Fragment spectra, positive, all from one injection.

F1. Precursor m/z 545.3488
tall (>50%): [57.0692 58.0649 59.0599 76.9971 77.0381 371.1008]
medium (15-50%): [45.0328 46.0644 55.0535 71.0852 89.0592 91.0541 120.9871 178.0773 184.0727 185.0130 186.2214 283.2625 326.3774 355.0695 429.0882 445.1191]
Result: Small ions: 91.0541 C7H7+, 71.0852 C5H11+, 58.0649 C3H8N+. Elutes at 21.0 min.

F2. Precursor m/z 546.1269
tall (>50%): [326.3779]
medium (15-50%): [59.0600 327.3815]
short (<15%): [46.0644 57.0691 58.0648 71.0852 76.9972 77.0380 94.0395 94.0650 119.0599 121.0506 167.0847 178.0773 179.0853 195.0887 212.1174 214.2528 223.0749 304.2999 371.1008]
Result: Small ions: 94.0650 C6H8N+, 59.0600 C2H7N2+. Elutes at 21.0 min.

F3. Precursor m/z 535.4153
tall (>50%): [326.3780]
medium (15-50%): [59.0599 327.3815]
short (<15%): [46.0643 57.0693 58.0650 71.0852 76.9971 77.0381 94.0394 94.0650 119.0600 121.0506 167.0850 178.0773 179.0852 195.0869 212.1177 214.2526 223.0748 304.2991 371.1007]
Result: Small ions: 94.0650 C6H8N+. Elutes at 21.0 min.

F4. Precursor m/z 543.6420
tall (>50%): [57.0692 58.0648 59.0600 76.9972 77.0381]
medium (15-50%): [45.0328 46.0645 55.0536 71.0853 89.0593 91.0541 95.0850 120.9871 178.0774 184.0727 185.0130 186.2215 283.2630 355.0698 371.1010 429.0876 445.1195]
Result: Small ions: 91.0541 C7H7+, 71.0853 C5H11+, 59.0600 C2H7N2+, 58.0648 C3H8N+. Elutes at 21.0 min.

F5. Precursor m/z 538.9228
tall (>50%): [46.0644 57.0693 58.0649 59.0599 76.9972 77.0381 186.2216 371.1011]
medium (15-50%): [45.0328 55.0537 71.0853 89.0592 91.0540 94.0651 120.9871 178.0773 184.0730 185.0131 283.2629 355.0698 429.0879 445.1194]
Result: Small ions: 94.0651 C6H8N+, 91.0540 C7H7+, 71.0853 C5H11+, 58.0649 C3H8N+. Elutes at 21.0 min.

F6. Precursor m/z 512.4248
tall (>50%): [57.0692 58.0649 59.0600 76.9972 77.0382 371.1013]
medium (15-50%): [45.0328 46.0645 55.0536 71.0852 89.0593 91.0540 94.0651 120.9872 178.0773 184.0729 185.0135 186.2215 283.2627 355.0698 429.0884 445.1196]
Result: Small ions: 94.0651 C6H8N+, 91.0540 C7H7+, 89.0593 C4H9O2+, 77.0382 C6H5+, 71.0852 C5H11+, 59.0600 C2H7N2+, 58.0649 C3H8N+. Elutes at 21.0 min.

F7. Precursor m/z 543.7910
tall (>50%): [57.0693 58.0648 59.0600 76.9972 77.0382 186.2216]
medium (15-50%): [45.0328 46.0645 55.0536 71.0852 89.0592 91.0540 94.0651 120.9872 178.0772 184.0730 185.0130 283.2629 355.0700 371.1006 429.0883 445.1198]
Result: Small ions: 94.0651 C6H8N+, 91.0540 C7H7+, 77.0382 C6H5+, 71.0852 C5H11+, 59.0600 C2H7N2+, 58.0648 C3H8N+. Elutes at 21.0 min.

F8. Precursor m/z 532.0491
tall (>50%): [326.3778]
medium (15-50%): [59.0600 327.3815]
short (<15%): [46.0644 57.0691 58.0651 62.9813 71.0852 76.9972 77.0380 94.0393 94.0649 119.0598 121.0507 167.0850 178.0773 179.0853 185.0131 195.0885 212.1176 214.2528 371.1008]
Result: Small ions: 94.0649 C6H8N+, 59.0600 C2H7N2+. Elutes at 21.0 min.

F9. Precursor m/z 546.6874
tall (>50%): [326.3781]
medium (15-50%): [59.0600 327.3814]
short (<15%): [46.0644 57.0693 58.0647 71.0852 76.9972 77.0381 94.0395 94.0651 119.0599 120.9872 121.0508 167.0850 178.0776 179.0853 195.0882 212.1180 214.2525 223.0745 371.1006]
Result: Small ions: 94.0651 C6H8N+, 59.0600 C2H7N2+. Elutes at 21.0 min.

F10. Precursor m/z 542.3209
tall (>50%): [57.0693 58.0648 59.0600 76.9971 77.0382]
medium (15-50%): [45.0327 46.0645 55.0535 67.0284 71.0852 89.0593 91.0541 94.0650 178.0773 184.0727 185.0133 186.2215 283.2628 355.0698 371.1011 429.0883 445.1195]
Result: Small ions: 94.0650 C6H8N+, 91.0541 C7H7+, 89.0593 C4H9O2+, 77.0382 C6H5+, 71.0852 C5H11+, 59.0600 C2H7N2+, 58.0648 C3H8N+. Elutes at 21.0 min.

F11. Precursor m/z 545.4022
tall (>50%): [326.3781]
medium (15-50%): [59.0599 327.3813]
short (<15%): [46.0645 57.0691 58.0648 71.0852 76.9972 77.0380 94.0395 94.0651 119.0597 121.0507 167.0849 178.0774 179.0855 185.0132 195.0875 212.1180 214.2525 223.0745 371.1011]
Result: Small ions: 94.0651 C6H8N+. Elutes at 21.1 min.

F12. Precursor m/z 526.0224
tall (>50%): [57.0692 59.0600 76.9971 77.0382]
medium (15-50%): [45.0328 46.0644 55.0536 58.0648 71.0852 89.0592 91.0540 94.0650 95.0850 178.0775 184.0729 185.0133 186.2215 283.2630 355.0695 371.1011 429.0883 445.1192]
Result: Small ions: 94.0650 C6H8N+, 91.0540 C7H7+, 77.0382 C6H5+, 71.0852 C5H11+, 59.0600 C2H7N2+, 58.0648 C3H8N+. Elutes at 21.1 min.

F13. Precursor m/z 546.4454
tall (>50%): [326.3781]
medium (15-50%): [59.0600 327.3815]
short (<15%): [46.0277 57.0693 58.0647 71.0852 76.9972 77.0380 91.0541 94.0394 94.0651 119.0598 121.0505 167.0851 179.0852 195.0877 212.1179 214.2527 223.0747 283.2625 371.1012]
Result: Small ions: 94.0651 C6H8N+, 59.0600 C2H7N2+. Elutes at 21.1 min.

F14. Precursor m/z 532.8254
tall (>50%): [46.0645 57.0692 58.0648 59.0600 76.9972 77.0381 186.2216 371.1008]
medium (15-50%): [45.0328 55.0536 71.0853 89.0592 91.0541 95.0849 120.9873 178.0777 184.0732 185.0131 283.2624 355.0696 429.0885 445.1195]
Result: Small ions: 91.0541 C7H7+, 71.0853 C5H11+, 59.0600 C2H7N2+, 58.0648 C3H8N+. Elutes at 21.1 min.

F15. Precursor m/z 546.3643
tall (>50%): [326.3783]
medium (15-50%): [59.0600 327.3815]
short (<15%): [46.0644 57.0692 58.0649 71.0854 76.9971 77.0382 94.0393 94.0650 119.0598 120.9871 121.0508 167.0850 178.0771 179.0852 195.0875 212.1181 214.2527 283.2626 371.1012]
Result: Small ions: 94.0650 C6H8N+, 77.0382 C6H5+, 59.0600 C2H7N2+. Elutes at 21.1 min.

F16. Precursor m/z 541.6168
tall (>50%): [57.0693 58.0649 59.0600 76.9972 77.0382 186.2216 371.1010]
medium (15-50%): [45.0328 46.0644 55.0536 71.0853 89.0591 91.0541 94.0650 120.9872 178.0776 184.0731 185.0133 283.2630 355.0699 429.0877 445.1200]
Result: Small ions: 94.0650 C6H8N+, 91.0541 C7H7+, 77.0382 C6H5+, 71.0853 C5H11+, 59.0600 C2H7N2+, 58.0649 C3H8N+. Elutes at 21.1 min.

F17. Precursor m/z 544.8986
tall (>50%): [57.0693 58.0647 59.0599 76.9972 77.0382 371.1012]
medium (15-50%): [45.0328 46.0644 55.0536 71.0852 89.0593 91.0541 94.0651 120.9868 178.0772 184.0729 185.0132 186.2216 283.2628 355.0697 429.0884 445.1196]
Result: Small ions: 94.0651 C6H8N+, 91.0541 C7H7+, 77.0382 C6H5+, 71.0852 C5H11+, 58.0647 C3H8N+. Elutes at 21.1 min.

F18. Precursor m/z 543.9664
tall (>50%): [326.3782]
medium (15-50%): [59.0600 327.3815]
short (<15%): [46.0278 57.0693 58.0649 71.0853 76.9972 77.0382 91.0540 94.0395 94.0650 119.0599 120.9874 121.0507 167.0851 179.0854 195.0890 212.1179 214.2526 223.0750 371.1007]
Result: Small ions: 94.0650 C6H8N+, 77.0382 C6H5+, 59.0600 C2H7N2+. Elutes at 21.1 min.

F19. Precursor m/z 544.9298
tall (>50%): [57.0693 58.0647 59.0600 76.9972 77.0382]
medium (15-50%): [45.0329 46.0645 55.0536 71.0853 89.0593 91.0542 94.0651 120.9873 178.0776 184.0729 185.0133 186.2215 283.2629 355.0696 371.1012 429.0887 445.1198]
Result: Small ions: 94.0651 C6H8N+, 91.0542 C7H7+, 77.0382 C6H5+, 71.0853 C5H11+, 59.0600 C2H7N2+, 58.0647 C3H8N+. Elutes at 21.1 min.

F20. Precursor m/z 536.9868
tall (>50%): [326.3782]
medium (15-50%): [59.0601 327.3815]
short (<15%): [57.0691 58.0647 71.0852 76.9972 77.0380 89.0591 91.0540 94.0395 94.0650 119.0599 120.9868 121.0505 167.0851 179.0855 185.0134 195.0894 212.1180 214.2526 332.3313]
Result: Small ions: 94.0650 C6H8N+, 59.0601 C2H7N2+. Elutes at 21.1 min.

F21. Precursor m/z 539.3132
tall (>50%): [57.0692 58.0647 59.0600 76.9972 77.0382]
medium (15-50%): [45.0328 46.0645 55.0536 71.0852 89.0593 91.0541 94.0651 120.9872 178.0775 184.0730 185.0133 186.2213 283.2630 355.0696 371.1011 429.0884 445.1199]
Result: Small ions: 94.0651 C6H8N+, 91.0541 C7H7+, 89.0593 C4H9O2+, 77.0382 C6H5+, 71.0852 C5H11+, 59.0600 C2H7N2+, 58.0647 C3H8N+. Elutes at 21.1 min.

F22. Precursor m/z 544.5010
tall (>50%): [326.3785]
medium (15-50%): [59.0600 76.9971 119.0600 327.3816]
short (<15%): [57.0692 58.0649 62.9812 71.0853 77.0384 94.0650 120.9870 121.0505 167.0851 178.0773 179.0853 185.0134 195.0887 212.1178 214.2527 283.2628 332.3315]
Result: Small ions: 119.0600 C7H7N2+, 94.0650 C6H8N+, 77.0384 C6H5+, 71.0853 C5H11+, 59.0600 C2H7N2+, 58.0649 C3H8N+. Elutes at 21.1 min.

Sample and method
Source given for the study: Water
Method: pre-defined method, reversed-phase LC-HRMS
Material: river water passive sampler extract
Accession: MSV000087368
